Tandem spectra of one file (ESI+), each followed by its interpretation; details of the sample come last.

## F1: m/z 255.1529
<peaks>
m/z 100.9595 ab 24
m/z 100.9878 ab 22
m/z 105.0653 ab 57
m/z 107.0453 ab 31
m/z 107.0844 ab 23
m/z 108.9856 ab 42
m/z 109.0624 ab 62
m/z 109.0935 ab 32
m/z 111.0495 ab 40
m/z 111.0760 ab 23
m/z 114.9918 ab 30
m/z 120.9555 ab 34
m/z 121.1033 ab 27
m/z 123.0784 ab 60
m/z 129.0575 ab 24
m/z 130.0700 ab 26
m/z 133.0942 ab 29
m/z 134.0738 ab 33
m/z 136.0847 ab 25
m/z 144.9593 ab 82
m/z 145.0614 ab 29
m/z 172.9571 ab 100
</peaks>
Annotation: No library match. Formula: undetermined. Neutral losses: C6H10O4 to 109.0935. Eluted at 16.2 min.

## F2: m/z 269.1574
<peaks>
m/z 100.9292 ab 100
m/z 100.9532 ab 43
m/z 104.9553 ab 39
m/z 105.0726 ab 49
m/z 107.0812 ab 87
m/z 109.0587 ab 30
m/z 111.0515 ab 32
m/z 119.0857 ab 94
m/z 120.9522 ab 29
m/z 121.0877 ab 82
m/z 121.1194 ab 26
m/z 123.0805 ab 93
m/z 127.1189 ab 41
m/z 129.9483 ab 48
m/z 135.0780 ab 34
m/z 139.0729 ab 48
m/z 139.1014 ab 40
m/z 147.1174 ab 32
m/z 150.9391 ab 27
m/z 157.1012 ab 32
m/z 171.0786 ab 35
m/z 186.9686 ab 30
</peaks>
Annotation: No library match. Formula: undetermined. Low-mass fragments fit 147.1174 C11H15+, 119.0857 C9H11+, 107.0812 C3H11N2O2+. Eluted at 15.7 min.

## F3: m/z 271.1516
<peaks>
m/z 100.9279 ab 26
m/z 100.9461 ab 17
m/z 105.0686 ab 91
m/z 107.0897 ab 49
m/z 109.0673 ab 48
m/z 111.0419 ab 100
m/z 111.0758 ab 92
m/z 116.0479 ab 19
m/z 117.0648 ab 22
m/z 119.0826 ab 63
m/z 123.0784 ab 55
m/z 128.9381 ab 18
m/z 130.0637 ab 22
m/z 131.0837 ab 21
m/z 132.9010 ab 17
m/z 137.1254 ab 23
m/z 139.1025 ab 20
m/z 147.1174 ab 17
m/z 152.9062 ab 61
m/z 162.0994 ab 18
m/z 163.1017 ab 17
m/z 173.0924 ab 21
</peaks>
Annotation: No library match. Formula: undetermined. Low-mass fragments fit 147.1174 C11H15+. Eluted at 13.9 min.

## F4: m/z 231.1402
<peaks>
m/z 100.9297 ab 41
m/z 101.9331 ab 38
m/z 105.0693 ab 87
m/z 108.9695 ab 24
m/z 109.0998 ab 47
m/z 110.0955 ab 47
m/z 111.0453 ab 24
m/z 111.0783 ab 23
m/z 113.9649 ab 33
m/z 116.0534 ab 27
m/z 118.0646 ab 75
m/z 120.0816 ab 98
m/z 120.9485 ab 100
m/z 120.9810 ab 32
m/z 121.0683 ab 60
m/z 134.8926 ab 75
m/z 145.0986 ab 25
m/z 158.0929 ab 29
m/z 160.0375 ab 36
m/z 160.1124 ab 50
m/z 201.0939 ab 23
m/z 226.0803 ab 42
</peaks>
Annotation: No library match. Formula: undetermined. Eluted at 14.4 min.

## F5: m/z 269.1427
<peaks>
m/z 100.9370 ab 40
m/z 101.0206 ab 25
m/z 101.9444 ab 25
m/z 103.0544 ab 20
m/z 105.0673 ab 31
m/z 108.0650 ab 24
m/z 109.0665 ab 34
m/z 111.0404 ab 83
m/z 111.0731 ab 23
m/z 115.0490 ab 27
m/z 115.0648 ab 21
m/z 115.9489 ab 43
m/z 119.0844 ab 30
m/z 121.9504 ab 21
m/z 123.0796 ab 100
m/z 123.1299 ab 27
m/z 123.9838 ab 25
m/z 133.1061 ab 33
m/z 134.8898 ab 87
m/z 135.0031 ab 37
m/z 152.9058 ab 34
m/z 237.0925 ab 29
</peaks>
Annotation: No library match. Formula: undetermined. Low-mass fragments fit 103.0544 C8H7+. Eluted at 14.6 min.

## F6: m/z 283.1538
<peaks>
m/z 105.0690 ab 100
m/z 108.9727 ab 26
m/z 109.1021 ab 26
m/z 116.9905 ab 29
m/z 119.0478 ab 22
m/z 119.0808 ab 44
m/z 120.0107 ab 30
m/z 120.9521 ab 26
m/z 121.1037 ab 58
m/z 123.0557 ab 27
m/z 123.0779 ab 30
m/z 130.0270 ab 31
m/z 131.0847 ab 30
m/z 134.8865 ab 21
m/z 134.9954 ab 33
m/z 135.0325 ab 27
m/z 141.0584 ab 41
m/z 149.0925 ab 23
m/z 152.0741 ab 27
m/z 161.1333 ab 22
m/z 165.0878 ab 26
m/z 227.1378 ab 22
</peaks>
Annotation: Best ion formula, uncertain: C15H23O5+. This scan alone may not settle the call. Much of the strong signal is not assigned to this ion. Eluted at 14.7 min.

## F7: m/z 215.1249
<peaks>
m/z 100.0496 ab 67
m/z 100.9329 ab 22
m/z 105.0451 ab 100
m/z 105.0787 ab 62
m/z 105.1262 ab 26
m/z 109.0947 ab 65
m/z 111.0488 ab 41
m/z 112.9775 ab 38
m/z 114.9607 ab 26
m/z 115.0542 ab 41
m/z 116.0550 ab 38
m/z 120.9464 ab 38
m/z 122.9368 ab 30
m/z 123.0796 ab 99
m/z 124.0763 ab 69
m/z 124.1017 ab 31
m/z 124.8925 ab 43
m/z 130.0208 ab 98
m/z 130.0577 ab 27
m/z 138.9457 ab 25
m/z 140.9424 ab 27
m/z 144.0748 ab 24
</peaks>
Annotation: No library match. Formula: undetermined. Eluted at 15.1 min.

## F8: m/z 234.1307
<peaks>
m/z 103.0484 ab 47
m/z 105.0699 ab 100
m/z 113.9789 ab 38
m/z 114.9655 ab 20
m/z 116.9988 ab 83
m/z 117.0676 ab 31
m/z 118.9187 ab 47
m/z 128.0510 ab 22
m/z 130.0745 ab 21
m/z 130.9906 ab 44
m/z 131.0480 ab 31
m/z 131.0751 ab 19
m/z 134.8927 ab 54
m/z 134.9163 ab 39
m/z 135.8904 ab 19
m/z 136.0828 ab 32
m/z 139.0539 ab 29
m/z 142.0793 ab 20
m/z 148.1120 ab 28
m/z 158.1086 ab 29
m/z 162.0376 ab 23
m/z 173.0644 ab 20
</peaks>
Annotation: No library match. Formula: undetermined. Low-mass fragments fit 148.1120 C10H14N+, 105.0699 C8H9+. Eluted at 15.4 min.

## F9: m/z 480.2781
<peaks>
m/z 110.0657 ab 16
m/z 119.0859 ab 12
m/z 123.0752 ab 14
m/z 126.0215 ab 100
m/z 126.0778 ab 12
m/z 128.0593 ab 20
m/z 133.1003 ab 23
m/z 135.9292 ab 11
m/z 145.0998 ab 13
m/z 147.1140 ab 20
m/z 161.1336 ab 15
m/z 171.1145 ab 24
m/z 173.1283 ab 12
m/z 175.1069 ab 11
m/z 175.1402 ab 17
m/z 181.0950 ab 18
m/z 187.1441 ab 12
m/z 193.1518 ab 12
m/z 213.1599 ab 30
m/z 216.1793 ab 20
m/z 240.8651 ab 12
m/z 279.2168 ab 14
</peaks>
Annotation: Best ion formula, uncertain: C26H42NO5S+. Eluted at 15.8 min.

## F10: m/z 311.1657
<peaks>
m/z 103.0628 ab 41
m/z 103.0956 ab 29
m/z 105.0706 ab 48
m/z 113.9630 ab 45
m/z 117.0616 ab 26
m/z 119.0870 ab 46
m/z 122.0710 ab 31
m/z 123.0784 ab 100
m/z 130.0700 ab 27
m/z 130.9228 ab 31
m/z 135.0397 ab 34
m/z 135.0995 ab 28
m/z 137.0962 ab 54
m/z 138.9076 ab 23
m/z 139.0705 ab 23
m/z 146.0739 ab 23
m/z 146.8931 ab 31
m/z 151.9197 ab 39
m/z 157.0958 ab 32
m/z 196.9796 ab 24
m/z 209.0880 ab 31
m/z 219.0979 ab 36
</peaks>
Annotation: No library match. Formula: undetermined. Low-mass fragments fit 137.0962 C9H13O+, 122.0710 C6H8N3+. Eluted at 14.2 min.

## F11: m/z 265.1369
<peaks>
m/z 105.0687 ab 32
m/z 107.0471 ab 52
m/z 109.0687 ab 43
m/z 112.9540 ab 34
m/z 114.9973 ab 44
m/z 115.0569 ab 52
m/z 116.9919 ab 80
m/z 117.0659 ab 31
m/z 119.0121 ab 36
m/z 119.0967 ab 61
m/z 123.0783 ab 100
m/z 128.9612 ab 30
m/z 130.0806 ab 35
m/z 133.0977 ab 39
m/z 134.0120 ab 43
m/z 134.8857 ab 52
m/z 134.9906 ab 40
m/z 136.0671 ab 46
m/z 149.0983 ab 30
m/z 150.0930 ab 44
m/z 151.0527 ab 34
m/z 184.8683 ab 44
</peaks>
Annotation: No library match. Formula: undetermined. Eluted at 14.5 min.

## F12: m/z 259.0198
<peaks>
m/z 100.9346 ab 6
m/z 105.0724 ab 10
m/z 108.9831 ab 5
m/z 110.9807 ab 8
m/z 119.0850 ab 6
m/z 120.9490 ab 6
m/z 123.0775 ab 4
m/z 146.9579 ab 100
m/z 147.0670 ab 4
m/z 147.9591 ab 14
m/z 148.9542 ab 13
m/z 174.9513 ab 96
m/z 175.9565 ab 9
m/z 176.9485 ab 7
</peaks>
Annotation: Reads as inorganic or metal-containing ion. Eluted at 17.3 min.

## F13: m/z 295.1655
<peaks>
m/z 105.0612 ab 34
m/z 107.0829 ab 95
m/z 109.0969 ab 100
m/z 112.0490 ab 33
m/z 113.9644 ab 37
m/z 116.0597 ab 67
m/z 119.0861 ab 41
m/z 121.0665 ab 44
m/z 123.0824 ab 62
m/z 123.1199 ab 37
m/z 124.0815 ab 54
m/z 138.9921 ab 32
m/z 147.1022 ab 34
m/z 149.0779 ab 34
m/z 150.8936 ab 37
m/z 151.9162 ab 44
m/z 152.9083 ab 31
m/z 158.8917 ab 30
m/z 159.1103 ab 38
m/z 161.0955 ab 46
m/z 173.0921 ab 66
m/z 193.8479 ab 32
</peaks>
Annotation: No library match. Formula: undetermined. Low-mass fragments fit 173.0921 C7H13N2O3+. Eluted at 15.3 min.

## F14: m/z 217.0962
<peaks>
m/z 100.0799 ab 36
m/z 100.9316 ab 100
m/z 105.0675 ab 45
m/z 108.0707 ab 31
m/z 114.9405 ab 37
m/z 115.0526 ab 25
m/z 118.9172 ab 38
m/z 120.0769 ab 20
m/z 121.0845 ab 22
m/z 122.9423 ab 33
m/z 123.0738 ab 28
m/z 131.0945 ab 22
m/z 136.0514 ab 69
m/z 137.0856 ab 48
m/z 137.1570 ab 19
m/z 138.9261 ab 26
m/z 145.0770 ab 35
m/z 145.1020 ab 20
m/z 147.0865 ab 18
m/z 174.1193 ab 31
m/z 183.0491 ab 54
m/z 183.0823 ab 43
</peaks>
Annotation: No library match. Formula: undetermined. Neutral losses: C3H2O3 to 131.0945. Eluted at 17.1 min.

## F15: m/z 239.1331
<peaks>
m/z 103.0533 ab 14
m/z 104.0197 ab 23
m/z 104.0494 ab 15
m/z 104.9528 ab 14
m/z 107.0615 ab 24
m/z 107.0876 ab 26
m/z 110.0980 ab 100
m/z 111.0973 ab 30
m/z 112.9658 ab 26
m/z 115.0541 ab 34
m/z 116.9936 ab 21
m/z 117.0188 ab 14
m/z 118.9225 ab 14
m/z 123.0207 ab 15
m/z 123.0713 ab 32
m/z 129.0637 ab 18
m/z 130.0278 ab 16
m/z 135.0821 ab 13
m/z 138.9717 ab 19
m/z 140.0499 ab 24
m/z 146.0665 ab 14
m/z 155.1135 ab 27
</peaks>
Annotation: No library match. Formula: undetermined. Low-mass fragments fit 104.0494 C7H6N+. Eluted at 14.5 min.

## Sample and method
Listed for the study as a whole: rat, mouse
Acquired on: 6530 QTOF/MS
Preparation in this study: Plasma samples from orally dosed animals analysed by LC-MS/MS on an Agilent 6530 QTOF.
Time: 1 h
Material: plasma
Project: sildenafil oral dosing in vivo data at rat, mouse
Repository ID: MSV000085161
